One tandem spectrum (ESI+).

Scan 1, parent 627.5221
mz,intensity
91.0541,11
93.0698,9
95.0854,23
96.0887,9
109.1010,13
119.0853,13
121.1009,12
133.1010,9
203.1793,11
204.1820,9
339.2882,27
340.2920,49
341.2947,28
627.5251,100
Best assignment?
Fragments with one fitting formula: 133.1010 C10H13+, 121.1009 C9H13+, 119.0853 C9H11+, 109.1010 C8H13+, 95.0854 C7H11+, 93.0698 C7H9+, 91.0541 C7H7+. Eluted at 44.7 min.

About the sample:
Source: Mus musculus
Mass spectrometer: LTQ Orbitrap Velos
Preparation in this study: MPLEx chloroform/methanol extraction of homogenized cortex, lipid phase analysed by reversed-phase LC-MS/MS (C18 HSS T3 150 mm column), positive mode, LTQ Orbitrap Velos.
This injection: extract: MPLEx chloroform/methanol, lipid phase; material: brain cortex; strain: C57BL/6J; method: LC-MS/MS lipidomics, positive mode, C18 150 mm; treatment: mock (PBS); time: 1 days
Data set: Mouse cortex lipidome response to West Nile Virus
Tags: omics, lipidomics, WNV
